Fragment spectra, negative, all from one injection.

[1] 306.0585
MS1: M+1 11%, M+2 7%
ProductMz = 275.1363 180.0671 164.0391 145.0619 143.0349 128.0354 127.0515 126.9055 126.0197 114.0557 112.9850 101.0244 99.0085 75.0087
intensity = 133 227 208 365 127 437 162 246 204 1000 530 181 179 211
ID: Formula candidates: C10H16N3O4S2-, score 0.18. It comes off at 37 s. CE 30.

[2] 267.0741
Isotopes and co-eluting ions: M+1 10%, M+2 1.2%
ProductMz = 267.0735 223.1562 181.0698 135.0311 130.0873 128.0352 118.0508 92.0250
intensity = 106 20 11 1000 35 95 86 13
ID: Likely Inosine, O=c1nc[nH]c2c1ncn2C1OC(CO)C(O)C1O (C10H12N4O5, [M-H]-). Class: Purine nucleosides. (p = 0.79). It comes off at 37 s. CE 30.
Ranked candidates for C10H12N4O5 [M-H]-: Inosine, O=c1nc[nH]c2c1ncn2C1OC(CO)C(O)C1O: 0.79; Allopurinol riboside, OCC1OC(n2ncc3c(O)ncnc32)C(O)C1O: 0.10; something else: 0.11
Annotated peaks: 118.0508 = C4H8NO3- (C6H3N3O2 lost); 128.0352 = C5H6NO3- (C5H5N3O2 lost); 135.0311 = C5H3N4O- (piece *n1cnc2c(=O)nc[nH]c21); 267.0735 = precursor

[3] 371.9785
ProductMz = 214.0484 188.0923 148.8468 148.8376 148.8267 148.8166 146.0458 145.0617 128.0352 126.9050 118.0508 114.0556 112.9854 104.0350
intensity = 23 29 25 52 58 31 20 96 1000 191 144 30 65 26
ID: No confident match or formula. The spectrum may be mixed. It comes off at 38 s. CE 30.

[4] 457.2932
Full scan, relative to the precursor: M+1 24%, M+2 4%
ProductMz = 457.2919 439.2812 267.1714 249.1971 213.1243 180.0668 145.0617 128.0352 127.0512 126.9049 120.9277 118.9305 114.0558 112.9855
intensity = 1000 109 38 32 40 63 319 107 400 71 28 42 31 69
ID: Best ion formula, uncertain: C23H41N2O7-. (p = 0.69). It comes off at 39 s. CE 30.
Ranked candidates for C23H42N2O7 [M-H]-: NC(=O)CCC(NC(=O)CCCCCCCCC(O)CCCCCCCC(=O)O)C(=O)O (in silico): 0.12; something else: 0.88
Annotated peaks: 114.0558 = C5H8NO2-; 127.0512 = C5H7N2O2-; 128.0352 = C5H6NO3-; 145.0617 = C5H9N2O3-; 180.0668 = C9H10NO3-; 213.1243 = C10H17N2O3-; 249.1971 = C15H25N2O-; 267.1714 = C14H23N2O3- (C9H18O4 lost); 439.2812 = C23H39N2O6- (H2O lost); 457.2919 = precursor

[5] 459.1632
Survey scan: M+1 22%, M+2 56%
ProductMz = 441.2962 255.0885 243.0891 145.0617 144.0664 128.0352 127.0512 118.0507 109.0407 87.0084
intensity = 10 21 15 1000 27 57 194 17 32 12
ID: Formula candidates: C19H27N2O11-, score 0.56. If right, neutral C19H28N2O11, [M-H]-. Assuming C19H27N2O11-: peaks explained: 145.0617 C5H9N2O3-, 128.0352 C5H6NO3-, 127.0512 C5H7N2O2-. It comes off at 39 s. CE 30.

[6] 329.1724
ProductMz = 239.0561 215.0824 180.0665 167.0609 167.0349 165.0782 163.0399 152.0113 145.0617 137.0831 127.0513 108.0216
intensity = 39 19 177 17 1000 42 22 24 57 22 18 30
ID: Formula candidates: C15H25N2O6-, score 0.73. If right, neutral C15H26N2O6, [M-H]-. Assuming C15H25N2O6-: fragment formulas: 180.0665 C9H10NO3-, 167.0349 C8H7O4-, 145.0617 C5H9N2O3-. The spectrum may be mixed. It comes off at 39 s. CE 30.

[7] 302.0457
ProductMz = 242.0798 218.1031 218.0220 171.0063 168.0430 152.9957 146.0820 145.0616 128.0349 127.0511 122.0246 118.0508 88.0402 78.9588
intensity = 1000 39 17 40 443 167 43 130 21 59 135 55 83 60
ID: Unknown. The spectrum may be mixed. It comes off at 41 s. CE 30.

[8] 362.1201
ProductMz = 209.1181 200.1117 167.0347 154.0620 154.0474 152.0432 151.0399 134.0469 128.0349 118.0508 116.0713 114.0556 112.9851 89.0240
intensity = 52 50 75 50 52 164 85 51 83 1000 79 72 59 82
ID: Best ion formula, uncertain: C11H25NO10P-. Another ion of the same compound would help confirm this. (p = 0.77) The spectrum may be mixed. It comes off at 41 s. CE 30.
Annotated peaks: 89.0240 = C3H5O3-; 114.0556 = C5H8NO2-; 116.0713 = C5H10NO2-; 118.0508 = C4H8NO3-; 128.0349 = C5H6NO3-; 151.0399 = C8H7O3-; 167.0347 = C8H7O4- (C3H18NO6P lost)

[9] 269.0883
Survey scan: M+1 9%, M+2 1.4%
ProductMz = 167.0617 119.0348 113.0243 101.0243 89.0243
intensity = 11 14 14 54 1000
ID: Best ion formula, uncertain: C9H17O9-. A better scan would help confirm this. (p = 0.73). It comes off at 41 s. CE 30.
Annotated peaks: 89.0243 = C3H5O3- (C6H12O6 lost); 101.0243 = C4H5O3- (C5H12O6 lost)

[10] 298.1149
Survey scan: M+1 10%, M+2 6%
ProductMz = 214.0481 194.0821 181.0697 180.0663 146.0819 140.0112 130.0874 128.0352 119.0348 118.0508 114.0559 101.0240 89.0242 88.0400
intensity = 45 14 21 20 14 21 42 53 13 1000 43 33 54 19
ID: Formula candidates: C10H20NO9-, score 0.80. Assuming C10H20NO9-: assigned ions: 130.0874 C6H12NO2-, 128.0352 C5H6NO3-, 118.0508 C4H8NO3-, 114.0559 C5H8NO2-, 89.0242 C3H5O3-. Precursor loses C6H12O6 to 118.0508. It comes off at 41 s. CE 30.

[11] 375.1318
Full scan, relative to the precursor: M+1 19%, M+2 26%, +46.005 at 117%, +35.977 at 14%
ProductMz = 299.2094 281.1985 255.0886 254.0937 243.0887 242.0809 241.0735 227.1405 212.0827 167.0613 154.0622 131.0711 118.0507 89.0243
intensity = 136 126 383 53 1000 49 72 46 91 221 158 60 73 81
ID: Tentatively Riboflavin, Cc1cc2nc3c(=O)[nH]c(=O)nc-3n(CC(O)C(O)C(O)CO)c2cc1C (C17H20N4O6, [M-H]-). (p = 0.65). It comes off at 42 s. CE 30.
Ranked candidates for C17H20N4O6 [M-H]-: Riboflavin, Cc1cc2nc3c(=O)[nH]c(=O)nc-3n(CC(O)C(O)C(O)CO)c2cc1C: 0.65; Cc1ccc2c(nc3c(=O)[nH]c(=O)nc-3n2CC(O)C(O)C(O)CO)c1C: 0.08; CC1=CC2=Nc3c([nH]c(=O)[nH]c3=O)N(C3OC(CO)C(O)C3O)C2C=C1C: 0.05; Cc1cc(CC(O)C(O)C(O)CO)c2nc3[nH]c(=O)[nH]c(=O)c3nc2c1C: 0.05; Cc1ccc2nc3c(=O)[nH]c(=O)nc-3n(CC(O)C(O)C(O)CO)c2c1C: 0.04; something else: 0.13
Annotated peaks: 89.0243 = C3H5O3-; 118.0507 = C4H8NO3-; 131.0711 = C6H11O3-; 154.0622 = C6H8N3O2-; 167.0613 = C11H7N2-; 212.0827 = C12H10N3O- (C5H9NO5 lost); 241.0735 = C12H9N4O2- (C5H10O4 lost); 243.0887 = C12H11N4O2- (C5H8O4 lost); 254.0937 = C14H12N3O2- (C3H7NO4 lost)

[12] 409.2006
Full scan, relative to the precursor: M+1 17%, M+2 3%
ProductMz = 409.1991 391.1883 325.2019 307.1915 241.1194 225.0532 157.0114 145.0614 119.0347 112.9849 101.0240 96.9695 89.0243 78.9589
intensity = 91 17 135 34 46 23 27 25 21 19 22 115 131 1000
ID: Likely formula C18H35O8P ([M-H]-, ion C18H34O8P-). (p = 0.75). It comes off at 43 s. CE 30.
Annotated peaks: 78.9589 = O3P-; 89.0243 = C3H5O3-; 96.9695 = H2O4P-; 241.1194 = C9H22O5P- (C9H12O3 lost); 325.2019 = C18H29O5- (H5O3P lost); 409.1991 = precursor

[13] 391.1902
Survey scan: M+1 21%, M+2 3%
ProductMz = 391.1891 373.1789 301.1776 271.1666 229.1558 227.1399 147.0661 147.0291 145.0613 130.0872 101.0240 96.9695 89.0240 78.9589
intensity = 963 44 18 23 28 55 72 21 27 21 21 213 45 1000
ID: Best ion formula, uncertain: C18H32O7P-. (p = 0.65). It comes off at 43 s. CE 30.
Annotated peaks: 78.9589 = O3P-; 89.0240 = C3H5O3-; 96.9695 = H2O4P-; 147.0661 = C6H11O4-; 373.1789 = C18H30O6P- (H2O lost); 391.1891 = precursor

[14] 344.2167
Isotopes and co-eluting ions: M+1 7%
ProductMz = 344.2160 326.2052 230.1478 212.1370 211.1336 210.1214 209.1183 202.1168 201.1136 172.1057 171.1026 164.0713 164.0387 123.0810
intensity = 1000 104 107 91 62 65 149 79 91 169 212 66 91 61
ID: Best ion formula, uncertain: C18H31O6-. What was isolated is the M+1 isotope of that ion. It comes off at 45 s. CE 30.

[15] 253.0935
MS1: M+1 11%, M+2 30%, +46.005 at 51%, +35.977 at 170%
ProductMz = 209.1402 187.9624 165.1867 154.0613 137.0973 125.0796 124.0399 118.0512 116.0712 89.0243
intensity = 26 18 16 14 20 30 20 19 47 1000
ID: Likely formula C9H18O8 ([M-H]-, ion C9H17O8-). (p = 0.74). It comes off at 45 s. CE 30.
Ranked candidates for C9H18O8 [M-H]-: 2-(alpha-galactosyl)glycerol, OCC(CO)OC1OC(CO)C(O)C(O)C1O: 0.30; something else: 0.70
Annotated peaks: 89.0243 = C3H5O3- (C6H12O5 lost)

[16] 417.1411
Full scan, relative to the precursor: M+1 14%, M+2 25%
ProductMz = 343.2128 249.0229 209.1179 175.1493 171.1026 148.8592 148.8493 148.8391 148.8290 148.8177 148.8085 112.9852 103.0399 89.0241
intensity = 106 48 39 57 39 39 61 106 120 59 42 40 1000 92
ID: Formula candidates: C18H25O11-, score 0.49. It comes off at 45 s. CE 30.

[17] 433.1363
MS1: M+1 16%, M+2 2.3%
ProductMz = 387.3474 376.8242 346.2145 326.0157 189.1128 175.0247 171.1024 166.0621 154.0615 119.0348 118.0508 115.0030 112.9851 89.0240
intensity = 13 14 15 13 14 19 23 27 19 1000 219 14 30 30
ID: Formula candidates: C19H21N4O8-, score 0.21. It comes off at 48 s. CE 30.

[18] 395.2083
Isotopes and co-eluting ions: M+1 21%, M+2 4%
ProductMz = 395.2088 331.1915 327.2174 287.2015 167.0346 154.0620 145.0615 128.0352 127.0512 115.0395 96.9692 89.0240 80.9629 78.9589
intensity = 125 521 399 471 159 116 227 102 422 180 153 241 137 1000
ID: Ion formula C21H31O7-; adduct and structure open. It comes off at 48 s. CE 30.

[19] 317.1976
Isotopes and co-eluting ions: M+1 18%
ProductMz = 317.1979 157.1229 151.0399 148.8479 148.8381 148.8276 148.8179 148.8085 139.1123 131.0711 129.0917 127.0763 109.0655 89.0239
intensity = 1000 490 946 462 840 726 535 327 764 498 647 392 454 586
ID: Best ion formula, uncertain: C16H29O6-. (p = 0.61). It comes off at 49 s. CE 30.
Annotated peaks: 89.0239 = C3H5O3-; 109.0655 = C7H9O-; 127.0763 = C7H11O2- (C9H18O4 lost); 129.0917 = C7H13O2- (C9H16O4 lost); 131.0711 = C6H11O3- (C10H18O3 lost); 139.1123 = C9H15O- (C7H14O5 lost); 151.0399 = C8H7O3- (C8H22O3 lost); 157.1229 = C9H17O2- (C7H12O4 lost); 317.1979 = precursor

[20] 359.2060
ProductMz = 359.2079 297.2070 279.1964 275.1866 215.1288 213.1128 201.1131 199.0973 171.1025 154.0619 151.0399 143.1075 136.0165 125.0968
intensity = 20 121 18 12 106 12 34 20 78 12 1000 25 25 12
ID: Best ion formula, uncertain: C18H31O7-. Another ion of the same compound would help confirm this. (p = 0.63) The spectrum may be mixed. It comes off at 50 s. CE 30.
Annotated peaks: 151.0399 = C8H7O3-; 171.1025 = C9H15O3- (C9H16O4 lost); 215.1288 = C11H19O4- (C7H12O3 lost); 297.2070 = C17H29O4- (CH2O3 lost); 359.2079 = precursor

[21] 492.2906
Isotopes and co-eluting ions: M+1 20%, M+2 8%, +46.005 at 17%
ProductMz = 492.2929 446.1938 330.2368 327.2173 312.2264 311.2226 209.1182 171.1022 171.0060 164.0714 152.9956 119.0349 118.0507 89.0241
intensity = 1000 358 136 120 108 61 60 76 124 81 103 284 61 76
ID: Ion formula C24H43O10-; adduct and structure open. What was isolated is the M+1 isotope of that ion. It comes off at 50 s. CE 30.

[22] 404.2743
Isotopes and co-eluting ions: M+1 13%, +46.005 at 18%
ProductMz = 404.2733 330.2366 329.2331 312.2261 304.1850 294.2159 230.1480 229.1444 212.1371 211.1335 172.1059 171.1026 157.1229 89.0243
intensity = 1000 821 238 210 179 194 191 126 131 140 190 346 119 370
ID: Ion formula C21H39O7-; adduct and structure open. What was isolated is the M+1 isotope of that ion. It comes off at 51 s. CE 30.

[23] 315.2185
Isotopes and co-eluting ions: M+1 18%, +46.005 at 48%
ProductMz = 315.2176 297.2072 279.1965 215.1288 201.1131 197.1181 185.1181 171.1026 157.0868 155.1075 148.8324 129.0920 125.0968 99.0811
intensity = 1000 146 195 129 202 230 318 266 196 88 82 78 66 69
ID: Likely formula C17H32O5 ([M-H]-, ion C17H31O5-). Class: Fatty Acyls. (p = 0.96). It comes off at 52 s. CE 30.
Annotated peaks: 99.0811 = C6H11O-; 125.0968 = C8H13O- (C9H18O4 lost); 129.0920 = C7H13O2- (C10H18O3 lost); 155.1075 = C9H15O2- (C8H16O3 lost); 157.0868 = C8H13O3- (C9H18O2 lost); 171.1026 = C9H15O3- (C8H16O2 lost); 185.1181 = C10H17O3- (C7H14O2 lost); 197.1181 = C11H17O3- (C6H14O2 lost); 201.1131 = C10H17O4- (C7H14O lost); 215.1288 = C11H19O4- (C6H12O lost); 279.1965 = C17H27O3- (2 H2O lost); 297.2072 = C17H29O4- (H2O lost); 315.2176 = precursor

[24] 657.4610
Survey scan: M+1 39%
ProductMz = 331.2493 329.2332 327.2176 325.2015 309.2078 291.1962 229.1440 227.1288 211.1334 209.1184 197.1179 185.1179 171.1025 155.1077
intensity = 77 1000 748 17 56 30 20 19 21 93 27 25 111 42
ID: Formula candidates: C36H65O10-, score 0.63; C35H66N2O7P-, score 0.30. If right, neutral C36H66O10, [M-H]-. Assuming C36H65O10-: fragments: 331.2493 C18H35O5-, 329.2332 C18H33O5-, 327.2176 C18H31O5-, 309.2078 C18H29O4-, 209.1184 C12H17O3-, 171.1025 C9H15O3-, 155.1077 C9H15O2-. It comes off at 53 s. CE 30.

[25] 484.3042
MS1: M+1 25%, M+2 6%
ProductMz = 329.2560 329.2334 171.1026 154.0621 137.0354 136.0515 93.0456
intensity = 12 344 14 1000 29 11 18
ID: Formula candidates: C24H42N3O7-, score 0.37. It comes off at 54 s. CE 30.

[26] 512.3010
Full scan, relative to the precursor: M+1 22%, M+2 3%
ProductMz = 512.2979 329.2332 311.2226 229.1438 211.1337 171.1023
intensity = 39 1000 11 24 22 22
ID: Formula candidates: C23H47NO9P-, score 0.72; C30H42NO6-, score 0.23. It comes off at 54 s. CE 30.

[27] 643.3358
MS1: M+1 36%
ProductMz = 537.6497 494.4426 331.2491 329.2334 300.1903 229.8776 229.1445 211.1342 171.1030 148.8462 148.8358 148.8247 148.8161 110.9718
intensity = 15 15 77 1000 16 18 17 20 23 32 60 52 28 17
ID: Formula candidates: C32H51O13-, score 0.47. It comes off at 54 s. CE 30.

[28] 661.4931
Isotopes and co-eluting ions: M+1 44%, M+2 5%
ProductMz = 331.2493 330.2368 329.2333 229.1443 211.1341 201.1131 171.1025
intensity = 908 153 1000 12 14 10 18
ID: Formula candidates: C36H69O10-, score 0.50. Assuming C36H69O10-: peaks explained: 331.2493 C18H35O5-, 329.2333 C18H33O5-. It comes off at 55 s. CE 30.

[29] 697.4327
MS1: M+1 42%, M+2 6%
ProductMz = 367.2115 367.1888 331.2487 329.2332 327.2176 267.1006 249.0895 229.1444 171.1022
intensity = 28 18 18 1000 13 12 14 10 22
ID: Formula candidates: C34H66O12P-, score 0.62. If right, neutral C34H67O12P, [M-H]-. It comes off at 55 s. CE 30.

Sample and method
Source: Helicoverpa armigera
Instrument: Thermo Fusion Tribrid Orbitrap
Treatment: artificial diet (control)
Time: late response (48 h)
Method: negative mode
Material: whole larvae
Medium: artificial diet
Sample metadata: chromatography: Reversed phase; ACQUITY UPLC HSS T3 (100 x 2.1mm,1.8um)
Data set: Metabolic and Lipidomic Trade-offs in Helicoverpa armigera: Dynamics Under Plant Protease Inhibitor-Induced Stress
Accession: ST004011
